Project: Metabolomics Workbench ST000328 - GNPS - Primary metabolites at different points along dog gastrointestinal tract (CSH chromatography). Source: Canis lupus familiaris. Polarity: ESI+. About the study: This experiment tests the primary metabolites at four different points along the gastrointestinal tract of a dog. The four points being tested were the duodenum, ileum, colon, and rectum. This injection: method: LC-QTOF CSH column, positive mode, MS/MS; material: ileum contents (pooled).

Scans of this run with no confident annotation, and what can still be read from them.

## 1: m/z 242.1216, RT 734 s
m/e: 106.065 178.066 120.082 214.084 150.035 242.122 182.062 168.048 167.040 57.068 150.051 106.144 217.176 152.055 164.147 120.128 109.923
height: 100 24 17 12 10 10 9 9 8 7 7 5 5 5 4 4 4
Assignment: Ion formula probably C12H20NO2S+.
Peak assignments: 242.122 C12H20NO2S+ (precursor) | 106.065 C7H8N+ (loss of C5H12O2S)

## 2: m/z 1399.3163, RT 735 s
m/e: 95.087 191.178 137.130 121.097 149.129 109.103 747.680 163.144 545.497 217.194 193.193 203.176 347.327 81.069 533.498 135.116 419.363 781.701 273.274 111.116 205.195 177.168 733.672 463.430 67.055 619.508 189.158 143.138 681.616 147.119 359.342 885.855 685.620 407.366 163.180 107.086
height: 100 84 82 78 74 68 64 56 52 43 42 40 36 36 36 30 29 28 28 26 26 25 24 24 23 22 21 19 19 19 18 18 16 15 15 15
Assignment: Low-mass fragments fit 163.144 C7H19N2O2+, 135.116 C10H15+, 121.097 C4H13N2O2+, 111.116 C8H15+, 81.069 C6H9+.

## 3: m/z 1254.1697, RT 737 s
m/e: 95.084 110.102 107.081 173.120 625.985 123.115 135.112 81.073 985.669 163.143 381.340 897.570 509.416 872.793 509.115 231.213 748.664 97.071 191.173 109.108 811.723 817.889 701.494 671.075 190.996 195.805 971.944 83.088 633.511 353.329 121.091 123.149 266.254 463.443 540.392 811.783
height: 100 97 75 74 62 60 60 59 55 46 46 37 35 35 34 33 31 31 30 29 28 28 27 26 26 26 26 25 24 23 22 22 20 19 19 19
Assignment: Low-mass fragments fit 163.143 C7H19N2O2+, 135.112 C5H15N2O2+, 107.081 C3H11N2O2+.

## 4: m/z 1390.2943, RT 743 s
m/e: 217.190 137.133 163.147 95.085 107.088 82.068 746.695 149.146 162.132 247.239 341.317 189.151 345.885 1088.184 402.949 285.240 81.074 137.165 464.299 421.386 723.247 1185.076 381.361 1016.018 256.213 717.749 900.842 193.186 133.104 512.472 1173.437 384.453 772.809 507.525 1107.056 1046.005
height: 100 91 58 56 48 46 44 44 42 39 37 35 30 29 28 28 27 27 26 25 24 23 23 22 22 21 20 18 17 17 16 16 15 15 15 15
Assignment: Low-mass fragments fit 95.085 C7H11+.

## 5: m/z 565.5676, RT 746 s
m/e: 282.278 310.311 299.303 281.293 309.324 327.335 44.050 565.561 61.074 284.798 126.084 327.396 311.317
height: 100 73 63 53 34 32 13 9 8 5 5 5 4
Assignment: Likely N-[2-(hexadecanoylamino)ethyl]octadecanamide, CCCCCCCCCCCCCCCCCC(=O)NCCNC(=O)CCCCCCCCCCCCCCC or a close isomer (C36H72N2O2, [M+H]+).
Peak assignments: 565.561 C36H73N2O2+ (precursor) | 327.335 C20H43N2O+ | 310.311 C20H40NO+ | 309.324 C20H41N2+ | 282.278 C18H36NO+
Candidates for C36H72N2O2 [M+H]+, with the chance of each: N-[2-(hexadecanoylamino)ethyl]octadecanamide, CCCCCCCCCCCCCCCCCC(=O)NCCNC(=O)CCCCCCCCCCCCCCC 72% | not listed 28%

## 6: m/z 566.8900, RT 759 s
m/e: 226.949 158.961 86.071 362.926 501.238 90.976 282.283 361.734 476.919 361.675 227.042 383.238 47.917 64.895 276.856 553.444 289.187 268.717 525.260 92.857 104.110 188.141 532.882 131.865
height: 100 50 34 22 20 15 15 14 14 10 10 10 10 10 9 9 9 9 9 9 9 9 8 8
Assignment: Reads as inorganic or metal-containing ion.

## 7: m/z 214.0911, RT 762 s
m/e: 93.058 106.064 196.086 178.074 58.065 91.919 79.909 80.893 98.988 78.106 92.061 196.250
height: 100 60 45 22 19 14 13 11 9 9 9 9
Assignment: Low-mass fragments fit 58.065 C3H8N+.

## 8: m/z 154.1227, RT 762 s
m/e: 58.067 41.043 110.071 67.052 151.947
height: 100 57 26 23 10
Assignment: Ion formula probably C9H16NO+.

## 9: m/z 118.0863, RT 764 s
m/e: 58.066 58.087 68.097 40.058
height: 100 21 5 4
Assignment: The ion is C5H12NO2+.

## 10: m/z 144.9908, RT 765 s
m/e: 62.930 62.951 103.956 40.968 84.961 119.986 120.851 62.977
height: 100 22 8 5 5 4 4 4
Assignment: Reads as inorganic or metal-containing ion.

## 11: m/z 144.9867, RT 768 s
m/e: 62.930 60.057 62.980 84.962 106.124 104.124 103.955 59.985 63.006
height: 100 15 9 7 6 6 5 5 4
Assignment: Reads as inorganic or metal-containing ion.

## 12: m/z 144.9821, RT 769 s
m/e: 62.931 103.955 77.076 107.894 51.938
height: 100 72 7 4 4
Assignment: Ion formula probably C2H7ClO3P+. Some main peaks are unassigned, so the spectrum may be mixed.

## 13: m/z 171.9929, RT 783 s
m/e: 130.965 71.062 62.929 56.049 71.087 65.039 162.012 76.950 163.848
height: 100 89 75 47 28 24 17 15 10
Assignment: Unknown.

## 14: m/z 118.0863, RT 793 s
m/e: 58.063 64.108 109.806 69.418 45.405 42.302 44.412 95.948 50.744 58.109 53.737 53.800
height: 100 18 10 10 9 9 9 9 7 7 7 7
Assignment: The ion is C5H12NO2+. This scan alone may not settle the call. Some main peaks are unassigned, so the spectrum may be mixed.

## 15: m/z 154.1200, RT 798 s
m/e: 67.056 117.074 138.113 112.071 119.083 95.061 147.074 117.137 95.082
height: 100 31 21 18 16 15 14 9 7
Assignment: Precursor loses H2O + NH3 to 119.083, C3H6 to 112.071.
